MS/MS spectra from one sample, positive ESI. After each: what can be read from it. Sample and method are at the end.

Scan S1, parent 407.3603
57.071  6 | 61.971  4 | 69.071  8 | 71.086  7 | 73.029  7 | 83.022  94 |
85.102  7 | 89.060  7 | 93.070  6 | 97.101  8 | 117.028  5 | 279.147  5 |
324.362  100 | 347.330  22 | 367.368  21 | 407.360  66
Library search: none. Formula: undetermined. Fragments with one fitting formula: 97.101 C7H13+, 93.070 C7H9+, 89.060 C4H9O2+, 73.029 C3H5O2+, 71.086 C5H11+. It comes off at 730 s.

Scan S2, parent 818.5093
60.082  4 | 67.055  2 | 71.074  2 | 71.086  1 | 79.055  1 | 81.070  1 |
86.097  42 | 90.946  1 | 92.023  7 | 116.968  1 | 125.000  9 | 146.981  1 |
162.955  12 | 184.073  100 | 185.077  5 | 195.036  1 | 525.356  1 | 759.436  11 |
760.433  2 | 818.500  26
A weak lead: PC 36:5, C44H78NO8P, [M+K]+. This ion alone may not settle the call. It comes off at 724 s.
Annotated peaks: 759.436: C41H69KO8P+ loss of C3H9N; 162.955: C2H5KO4P+; 86.097: C5H12N+

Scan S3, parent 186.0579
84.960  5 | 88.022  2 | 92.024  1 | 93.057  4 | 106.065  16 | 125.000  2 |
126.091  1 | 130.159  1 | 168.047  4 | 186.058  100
Best ion formula, uncertain: C8H12NO2S+. It comes off at 729 s.
Annotated peaks: 186.058: precursor; 126.091: C7H12NO+ loss of COS; 106.065: C7H8N+ loss of CH4O2S; 93.057: C6H7N+•; 88.022: C3H6NS+ loss of C5H6O2

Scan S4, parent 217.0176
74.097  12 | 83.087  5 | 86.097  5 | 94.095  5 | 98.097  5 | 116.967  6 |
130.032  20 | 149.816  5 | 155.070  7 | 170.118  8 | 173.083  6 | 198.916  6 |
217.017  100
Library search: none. Formula: undetermined. It comes off at 740 s.

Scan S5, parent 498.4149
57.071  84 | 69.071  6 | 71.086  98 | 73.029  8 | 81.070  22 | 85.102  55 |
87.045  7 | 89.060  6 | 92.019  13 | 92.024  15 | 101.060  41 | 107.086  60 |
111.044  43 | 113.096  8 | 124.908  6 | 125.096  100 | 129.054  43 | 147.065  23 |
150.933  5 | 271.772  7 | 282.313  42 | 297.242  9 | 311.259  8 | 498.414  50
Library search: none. Formula: undetermined. Fragments with one fitting formula: 125.096 C8H13O+, 113.096 C7H13O+, 111.044 C6H7O2+, 107.086 C8H11+, 101.060 C5H9O2+, 92.024 C4H2N3+, 89.060 C4H9O2+, 87.045 C4H7O2+, 85.102 C6H13+, 81.070 C6H9+, 71.086 C5H11+. It comes off at 721 s.

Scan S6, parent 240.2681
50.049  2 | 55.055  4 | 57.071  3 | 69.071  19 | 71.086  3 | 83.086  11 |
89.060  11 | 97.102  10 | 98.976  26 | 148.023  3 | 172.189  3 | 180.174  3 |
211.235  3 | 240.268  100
Composition C16H34N+; not identified further. It comes off at 742 s.
Annotated peaks: 240.268: precursor; 97.102: C7H13+ loss of C9H21N; 83.086: C6H11+ loss of C10H23N; 71.086: C5H11+ loss of C11H23N; 69.071: C5H9+ loss of C11H25N; 57.071: C4H9+ loss of C12H25N; 55.055: C4H7+ loss of C12H27N

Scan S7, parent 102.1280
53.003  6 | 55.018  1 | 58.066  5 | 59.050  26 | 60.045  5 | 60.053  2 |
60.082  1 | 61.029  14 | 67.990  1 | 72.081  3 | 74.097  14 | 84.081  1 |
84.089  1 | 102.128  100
Best ion formula, uncertain: C6H16N+. It comes off at 722 s.

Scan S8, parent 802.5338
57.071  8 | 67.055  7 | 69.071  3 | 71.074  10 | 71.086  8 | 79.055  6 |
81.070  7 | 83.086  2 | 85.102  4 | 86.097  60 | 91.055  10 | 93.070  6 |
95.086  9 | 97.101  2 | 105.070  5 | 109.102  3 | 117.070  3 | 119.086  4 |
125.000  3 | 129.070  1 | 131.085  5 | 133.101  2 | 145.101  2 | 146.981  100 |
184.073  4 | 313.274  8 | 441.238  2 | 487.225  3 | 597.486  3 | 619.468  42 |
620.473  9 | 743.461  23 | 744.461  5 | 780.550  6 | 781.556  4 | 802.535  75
Composition C44H78NNaO8P+; not identified further. Class: Glycerophospholipids. It comes off at 716 s.
Annotated peaks: 802.535: precursor; 619.468: C32H69NaO7P+ loss of C12H9NO; 313.274: C19H37O3+; 146.981: C2H5NaO4P+; 131.085: C10H11+; 105.070: C8H9+; 95.086: C7H11+; 93.070: C7H9+; 91.055: C7H7+; 86.097: C5H12N+; 81.070: C6H9+; 79.055: C6H7+; 71.086: C5H11+; 67.055: C5H7+; 57.071: C4H9+

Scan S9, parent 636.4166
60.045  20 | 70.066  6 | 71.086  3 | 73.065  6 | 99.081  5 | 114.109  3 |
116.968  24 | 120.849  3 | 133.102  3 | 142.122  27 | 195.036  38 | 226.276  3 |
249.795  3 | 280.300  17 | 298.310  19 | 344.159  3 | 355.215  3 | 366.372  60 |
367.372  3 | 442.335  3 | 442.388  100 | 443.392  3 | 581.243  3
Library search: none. Formula: undetermined. Fragments with one fitting formula: 99.081 C6H11O+, 73.065 C4H9O+, 70.066 C4H8N+. It comes off at 725 s.

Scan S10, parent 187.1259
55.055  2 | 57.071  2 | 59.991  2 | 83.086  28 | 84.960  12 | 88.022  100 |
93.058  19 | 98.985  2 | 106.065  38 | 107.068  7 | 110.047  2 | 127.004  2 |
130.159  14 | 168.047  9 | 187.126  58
Tentatively 3-cyclohexyl-1,1-dimethylthiourea, CN(C)C(=S)NC1CCCCC1 or a related isomer (C9H18N2S, [M+H]+). It comes off at 714 s.
Annotated peaks: 187.126: precursor; 93.058: C6H7N+•; 88.022: C3H6NS+ loss of C6H13N; 83.086: C6H11+ loss of C3H8N2S
Candidates for C9H18N2S [M+H]+, with the chance of each: 3-cyclohexyl-1,1-dimethylthiourea, CN(C)C(=S)NC1CCCCC1: 36%; other: 64%

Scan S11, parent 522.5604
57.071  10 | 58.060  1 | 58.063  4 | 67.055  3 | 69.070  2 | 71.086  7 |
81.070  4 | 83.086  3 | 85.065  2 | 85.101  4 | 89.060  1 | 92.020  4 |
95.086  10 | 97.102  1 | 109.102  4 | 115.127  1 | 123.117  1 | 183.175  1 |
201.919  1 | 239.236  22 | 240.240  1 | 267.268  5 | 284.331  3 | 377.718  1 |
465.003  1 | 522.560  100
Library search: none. Formula: undetermined. Fragments with one fitting formula: 109.102 C8H13+, 95.086 C7H11+, 85.101 C6H13+, 85.065 C5H9O+, 83.086 C6H11+, 81.070 C6H9+, 71.086 C5H11+, 69.070 C5H9+, 67.055 C5H7+. It comes off at 724 s.

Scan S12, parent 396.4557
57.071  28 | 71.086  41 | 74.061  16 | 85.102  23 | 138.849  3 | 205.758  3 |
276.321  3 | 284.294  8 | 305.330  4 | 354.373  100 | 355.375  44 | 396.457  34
Best ion formula, uncertain: C27H58N+. Some main peaks are unassigned, so the spectrum may be mixed. It comes off at 727 s.

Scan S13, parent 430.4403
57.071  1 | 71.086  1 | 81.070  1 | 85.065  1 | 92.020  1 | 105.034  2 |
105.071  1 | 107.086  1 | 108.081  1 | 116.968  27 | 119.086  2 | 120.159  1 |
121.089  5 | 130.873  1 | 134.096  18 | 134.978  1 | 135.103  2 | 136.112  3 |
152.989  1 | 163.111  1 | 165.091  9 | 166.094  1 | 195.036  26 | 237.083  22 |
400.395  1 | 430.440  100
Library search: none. Formula: undetermined. Fragments with one fitting formula: 134.096 C9H12N+, 119.086 C9H11+, 71.086 C5H11+. It comes off at 739 s.

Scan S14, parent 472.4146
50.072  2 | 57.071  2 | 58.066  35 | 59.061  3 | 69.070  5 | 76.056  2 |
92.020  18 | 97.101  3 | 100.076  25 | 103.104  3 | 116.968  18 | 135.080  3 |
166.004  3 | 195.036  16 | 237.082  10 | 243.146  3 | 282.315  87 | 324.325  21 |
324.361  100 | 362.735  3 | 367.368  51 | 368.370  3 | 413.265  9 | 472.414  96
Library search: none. Formula: undetermined. Fragments with one fitting formula: 100.076 C5H10NO+, 69.070 C5H9+. It comes off at 751 s.

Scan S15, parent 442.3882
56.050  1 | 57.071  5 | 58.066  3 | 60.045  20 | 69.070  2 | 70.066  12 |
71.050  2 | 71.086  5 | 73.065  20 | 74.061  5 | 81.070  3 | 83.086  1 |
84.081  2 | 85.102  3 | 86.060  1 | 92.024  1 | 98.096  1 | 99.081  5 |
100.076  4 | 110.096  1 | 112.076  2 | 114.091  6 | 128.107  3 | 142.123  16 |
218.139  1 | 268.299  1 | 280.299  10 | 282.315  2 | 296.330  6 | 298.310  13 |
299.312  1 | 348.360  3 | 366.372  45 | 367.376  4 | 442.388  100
Ion C26H52NO4+, likely [M+H]+ of C26H51NO4; structure open. It comes off at 719 s.
Annotated peaks: 442.388: precursor; 142.123: C8H16NO+; 128.107: C7H14NO+; 114.091: C6H12NO+; 100.076: C5H10NO+; 99.081: C6H11O+; 85.102: C6H13+; 84.081: C5H10N+; 81.070: C6H9+; 74.061: C3H8NO+; 73.065: C4H9O+; 71.086: C5H11+; 71.050: C4H7O+; 70.066: C4H8N+; 60.045: C2H6NO+; 58.066: C3H8N+; 57.071: C4H9+

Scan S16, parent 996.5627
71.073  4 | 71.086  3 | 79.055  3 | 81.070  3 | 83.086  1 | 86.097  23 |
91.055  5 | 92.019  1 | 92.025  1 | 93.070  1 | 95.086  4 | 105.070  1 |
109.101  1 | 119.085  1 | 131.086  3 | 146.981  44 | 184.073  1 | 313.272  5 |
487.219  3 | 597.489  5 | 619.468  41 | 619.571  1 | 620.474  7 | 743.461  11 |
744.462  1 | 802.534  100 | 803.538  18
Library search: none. Formula: undetermined. Fragments with one fitting formula: 91.055 C7H7+, 86.097 C5H12N+. It comes off at 724 s.

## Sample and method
Species: Homo sapiens
Acquired on: Q-Exactive MS
Study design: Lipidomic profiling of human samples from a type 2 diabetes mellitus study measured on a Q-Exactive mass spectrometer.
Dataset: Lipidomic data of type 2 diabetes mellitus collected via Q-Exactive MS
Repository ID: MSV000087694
